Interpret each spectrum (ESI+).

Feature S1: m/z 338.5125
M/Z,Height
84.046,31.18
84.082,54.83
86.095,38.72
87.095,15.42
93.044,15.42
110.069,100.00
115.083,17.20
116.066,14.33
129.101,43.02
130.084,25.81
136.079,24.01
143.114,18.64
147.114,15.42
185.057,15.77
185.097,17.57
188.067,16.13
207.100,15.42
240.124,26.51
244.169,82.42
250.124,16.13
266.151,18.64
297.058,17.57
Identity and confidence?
By mass alone: 93.044 C5H5N2+, 86.095 C5H12N+, 84.082 C5H10N+. Commonly read as 86.095 (leucine or isoleucine immonium), 84.082 (lysine or pipecolate immonium), though other structures fit. Formula: undetermined. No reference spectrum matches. Observed at 2.1 min.

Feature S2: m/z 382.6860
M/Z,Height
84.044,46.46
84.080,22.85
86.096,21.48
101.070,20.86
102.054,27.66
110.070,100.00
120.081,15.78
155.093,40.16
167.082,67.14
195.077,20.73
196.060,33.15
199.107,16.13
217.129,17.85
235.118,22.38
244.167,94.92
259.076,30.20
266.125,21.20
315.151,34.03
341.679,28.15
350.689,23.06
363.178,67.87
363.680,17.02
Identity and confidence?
By mass alone: 102.054 C4H8NO2+, 101.070 C4H9N2O+, 86.096 C5H12N+, 84.080 C5H10N+, 84.044 C4H6NO+. Commonly read as 86.096 (leucine or isoleucine immonium), 84.080 (lysine or pipecolate immonium), 84.044 (glutamate or glutamine fragment), though other structures fit. Formula: undetermined. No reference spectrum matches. Observed at 2.1 min.

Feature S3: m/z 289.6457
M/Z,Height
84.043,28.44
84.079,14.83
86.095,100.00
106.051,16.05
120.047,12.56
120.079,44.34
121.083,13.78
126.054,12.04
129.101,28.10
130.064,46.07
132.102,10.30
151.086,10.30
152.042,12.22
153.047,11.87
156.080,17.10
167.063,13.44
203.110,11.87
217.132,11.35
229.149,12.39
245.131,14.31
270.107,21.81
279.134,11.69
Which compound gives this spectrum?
By mass alone: 86.095 C5H12N+. Commonly read as 86.095 (leucine or isoleucine immonium), though other structures fit. Formula: undetermined. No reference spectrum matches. Observed at 2.1 min.

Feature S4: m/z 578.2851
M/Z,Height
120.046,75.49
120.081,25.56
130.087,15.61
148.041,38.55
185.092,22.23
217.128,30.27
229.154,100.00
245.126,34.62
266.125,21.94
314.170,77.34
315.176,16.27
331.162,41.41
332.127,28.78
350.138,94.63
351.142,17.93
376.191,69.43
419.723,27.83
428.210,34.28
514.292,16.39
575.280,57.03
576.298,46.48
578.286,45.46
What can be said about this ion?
Likely formula C24H43N5O9S ([M+H]+, ion C24H44N5O9S+). Observed at 2.1 min.
Possible structures for C24H43N5O9S [M+H]+ (probability): CC(C)CC(NC(=O)C1CCCN1C(=O)C(CCS(C)=O)NC(=O)C(NC(=O)C(N)C(C)O)C(C)O)C(=O)O (in silico), p=0.07; CCC(C)C(NC(=O)C1CCCN1C(=O)C(CCS(C)=O)NC(=O)C(NC(=O)C(N)C(C)O)C(C)O)C(=O)O (in silico), p=0.03; not listed, p=0.90
Peaks: 578.286 C24H44N5O9S+ (precursor); 350.138 C13H24N3O6S+; 332.127 C13H22N3O5S+; 266.125 C11H16N5O3+; 229.154 C11H21N2O3+; 217.128 C8H17N4O3+; 185.092 C8H13N2O3+; 148.041 C5H10NO2S+; 130.087 C6H12NO2+; 120.046 C4H10NOS+

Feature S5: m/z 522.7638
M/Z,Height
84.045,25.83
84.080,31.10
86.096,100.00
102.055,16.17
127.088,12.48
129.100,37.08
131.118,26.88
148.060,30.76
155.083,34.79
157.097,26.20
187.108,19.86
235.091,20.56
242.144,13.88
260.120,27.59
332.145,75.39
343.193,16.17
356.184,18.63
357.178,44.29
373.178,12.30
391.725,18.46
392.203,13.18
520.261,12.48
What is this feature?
By mass alone: 102.055 C4H8NO2+, 86.096 C5H12N+, 84.080 C5H10N+, 84.045 C4H6NO+. Commonly read as 86.096 (leucine or isoleucine immonium), 84.080 (lysine or pipecolate immonium), 84.045 (glutamate or glutamine fragment), though other structures fit. Formula: undetermined. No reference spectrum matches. Observed at 2.1 min.

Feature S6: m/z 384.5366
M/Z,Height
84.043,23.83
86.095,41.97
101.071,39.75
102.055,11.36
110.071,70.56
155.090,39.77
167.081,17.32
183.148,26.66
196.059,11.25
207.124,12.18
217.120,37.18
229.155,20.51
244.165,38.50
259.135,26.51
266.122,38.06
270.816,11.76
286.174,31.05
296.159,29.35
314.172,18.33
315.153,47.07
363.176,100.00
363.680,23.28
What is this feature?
By mass alone: 102.055 C4H8NO2+, 101.071 C4H9N2O+, 86.095 C5H12N+. Commonly read as 86.095 (leucine or isoleucine immonium), though other structures fit. Formula: undetermined. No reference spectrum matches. Observed at 2.1 min.

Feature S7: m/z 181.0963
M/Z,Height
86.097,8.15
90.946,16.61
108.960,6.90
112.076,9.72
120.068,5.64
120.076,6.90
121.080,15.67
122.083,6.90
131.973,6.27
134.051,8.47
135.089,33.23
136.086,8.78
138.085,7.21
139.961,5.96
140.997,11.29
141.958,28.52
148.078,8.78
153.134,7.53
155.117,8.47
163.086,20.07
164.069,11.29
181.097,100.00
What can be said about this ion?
Best ion formula, uncertain: C9H13N2O2+. May be an in-source fragment. Observed at 2.1 min.

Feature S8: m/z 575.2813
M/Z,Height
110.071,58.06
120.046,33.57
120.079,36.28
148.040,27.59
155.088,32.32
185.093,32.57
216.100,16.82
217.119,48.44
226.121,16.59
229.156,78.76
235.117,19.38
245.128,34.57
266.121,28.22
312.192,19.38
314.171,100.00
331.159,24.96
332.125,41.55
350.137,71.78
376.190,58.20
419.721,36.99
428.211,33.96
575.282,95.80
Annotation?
[M+H]+ of C27H38N6O8; a weak lead is NC(=O)CCC(NC(=O)C1CCCN1C(=O)C1CCCN1C(=O)C(N)Cc1ccccc1)C(=O)NC(CO)C(=O)O or something close to it. Likely class: Polypeptides. This scan alone may not settle the call. Observed at 2.1 min.
Possible structures for C27H38N6O8 [M+H]+ (probability): NC(=O)CCC(NC(=O)C1CCCN1C(=O)C1CCCN1C(=O)C(N)Cc1ccccc1)C(=O)NC(CO)C(=O)O, p=0.69; not listed, p=0.31
Peaks: 575.282 C27H39N6O8+ (precursor); 428.211 C18H30N5O7+; 376.190 C24H26NO3+; 350.137 C21H20NO4+; 331.159 C13H23N4O6+; 314.171 C14H24N3O5+; 312.192 C15H26N3O4+; 245.128 C14H17N2O2+; 229.156 C11H21N2O3+; 226.121 C15H16NO+; 185.093 C11H11N3+•; 110.071 C5H8N3+

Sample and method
Study organism: Homo sapiens
MS platform: maXis
Study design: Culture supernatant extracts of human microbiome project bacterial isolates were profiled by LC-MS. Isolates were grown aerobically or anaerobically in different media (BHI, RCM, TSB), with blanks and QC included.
Medium: reinforced clostridial medium
Setting: aerobic
Material: culture supernatant
Method: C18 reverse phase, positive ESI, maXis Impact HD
Extract: SPE, 100% methanol elution
Strain: Lactobacillus crispatus EX533959VC03
Project: HMP cultures full set
